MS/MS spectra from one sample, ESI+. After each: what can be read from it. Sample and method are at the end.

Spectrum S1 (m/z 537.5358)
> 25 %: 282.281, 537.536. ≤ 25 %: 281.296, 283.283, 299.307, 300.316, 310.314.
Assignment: The ion is C34H69N2O2+. This scan alone may not settle the call. Retention 10.5 min.

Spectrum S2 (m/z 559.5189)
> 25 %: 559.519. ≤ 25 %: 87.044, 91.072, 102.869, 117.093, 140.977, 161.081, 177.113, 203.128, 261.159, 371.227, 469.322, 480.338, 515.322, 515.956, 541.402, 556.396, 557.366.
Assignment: Ion formula probably C34H68N2NaO2+. This ion alone may not settle the call. Retention 10.4 min.

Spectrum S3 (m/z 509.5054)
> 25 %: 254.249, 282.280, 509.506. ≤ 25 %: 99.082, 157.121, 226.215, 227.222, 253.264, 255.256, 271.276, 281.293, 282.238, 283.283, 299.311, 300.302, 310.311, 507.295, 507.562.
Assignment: Ion formula probably C32H65N2O2+. This scan alone may not settle the call. Retention 9.7 min.

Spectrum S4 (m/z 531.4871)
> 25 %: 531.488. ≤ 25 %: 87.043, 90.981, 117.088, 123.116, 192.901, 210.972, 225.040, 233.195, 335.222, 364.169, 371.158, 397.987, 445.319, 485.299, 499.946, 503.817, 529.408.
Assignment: Ion formula probably C32H64N2NaO2+. This ion alone may not settle the call. Retention 9.7 min.

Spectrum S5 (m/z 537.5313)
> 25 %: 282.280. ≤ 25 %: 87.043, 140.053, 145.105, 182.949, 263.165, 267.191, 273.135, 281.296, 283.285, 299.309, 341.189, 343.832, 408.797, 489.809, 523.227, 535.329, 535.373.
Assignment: C34H69N2O2+; most likely C34H68N2O2 as [M+H]+. No structure assigned. This scan alone may not settle the call. Retention 10.4 min.
Peak assignments: 87.043 = C4H7O2+; 281.296 = C18H37N2+; 282.280 = C18H36NO+
Structure candidates for C34H68N2O2 [M+H]+, most likely first: N-[2-(hexadecanoylamino)ethyl]hexadecanamide, CCCCCCCCCCCCCCCC(=O)NCCNC(=O)CCCCCCCCCCCCCCC (0.45); not listed (0.55)

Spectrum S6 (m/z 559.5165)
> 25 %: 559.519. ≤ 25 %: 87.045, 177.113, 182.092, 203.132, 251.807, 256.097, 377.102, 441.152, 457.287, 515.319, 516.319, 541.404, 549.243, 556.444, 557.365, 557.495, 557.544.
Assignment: Ion formula probably C34H68N2NaO2+. This ion alone may not settle the call. Retention 10.5 min.

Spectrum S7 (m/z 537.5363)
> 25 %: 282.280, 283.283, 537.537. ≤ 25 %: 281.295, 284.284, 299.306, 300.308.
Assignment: C34H69N2O2+; most likely C34H68N2O2 as [M+H]+. No structure assigned. This scan alone may not settle the call. Retention 10.5 min.
Peak assignments: 281.295 = C18H37N2+; 282.280 = C18H36NO+; 299.306 = C18H39N2O+; 537.537 = precursor
Structure candidates for C34H68N2O2 [M+H]+, most likely first: N-[2-(hexadecanoylamino)ethyl]hexadecanamide, CCCCCCCCCCCCCCCC(=O)NCCNC(=O)CCCCCCCCCCCCCCC (0.45); not listed (0.55)

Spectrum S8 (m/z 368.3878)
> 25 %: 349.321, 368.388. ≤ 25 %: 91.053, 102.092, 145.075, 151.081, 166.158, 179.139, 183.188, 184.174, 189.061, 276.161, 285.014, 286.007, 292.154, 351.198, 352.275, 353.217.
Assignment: Ion formula probably C24H50NO+. This scan alone may not settle the call. Retention 9.5 min.

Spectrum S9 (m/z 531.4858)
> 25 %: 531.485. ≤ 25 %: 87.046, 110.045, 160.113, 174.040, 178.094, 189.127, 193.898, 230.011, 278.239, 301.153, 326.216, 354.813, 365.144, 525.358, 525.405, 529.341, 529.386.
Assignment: The ion is C32H64N2NaO2+. This ion alone may not settle the call. Retention 9.7 min.

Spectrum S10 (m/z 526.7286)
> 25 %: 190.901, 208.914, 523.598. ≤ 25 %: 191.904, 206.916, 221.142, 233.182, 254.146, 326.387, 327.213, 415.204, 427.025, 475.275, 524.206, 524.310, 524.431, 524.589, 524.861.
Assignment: Reads as inorganic or metal-containing ion. This scan alone may not settle the call. Retention 9.5 min.

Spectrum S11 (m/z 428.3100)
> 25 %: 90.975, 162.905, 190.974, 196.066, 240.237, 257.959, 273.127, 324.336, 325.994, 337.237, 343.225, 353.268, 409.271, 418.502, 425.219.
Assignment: Ion formula probably C25H39N4O2+. What was isolated is the M+1 isotope of that ion. Retention 9.9 min.

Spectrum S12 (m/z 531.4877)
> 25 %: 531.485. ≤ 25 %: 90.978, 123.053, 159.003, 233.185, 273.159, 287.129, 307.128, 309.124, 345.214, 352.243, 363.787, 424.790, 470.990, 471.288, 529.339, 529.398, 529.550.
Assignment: Ion formula probably C32H64N2NaO2+. This ion alone may not settle the call. Retention 9.7 min.

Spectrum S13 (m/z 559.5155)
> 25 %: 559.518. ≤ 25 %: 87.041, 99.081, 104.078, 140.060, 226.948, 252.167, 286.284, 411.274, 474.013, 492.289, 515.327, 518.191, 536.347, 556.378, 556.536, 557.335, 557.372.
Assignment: Ion formula probably C34H68N2NaO2+. This ion alone may not settle the call. Retention 10.4 min.

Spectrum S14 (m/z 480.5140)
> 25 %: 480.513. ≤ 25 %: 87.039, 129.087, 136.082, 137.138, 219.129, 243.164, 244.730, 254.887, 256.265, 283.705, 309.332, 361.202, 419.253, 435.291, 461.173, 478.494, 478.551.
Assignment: Ion formula probably C32H66NO+. Retention 9.6 min.

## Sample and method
Source: Homo sapiens
Acquired on: maXis
Study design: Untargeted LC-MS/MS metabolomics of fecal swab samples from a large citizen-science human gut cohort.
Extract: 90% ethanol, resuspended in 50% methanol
Material: feces
Title: AmericanGut3K dataset
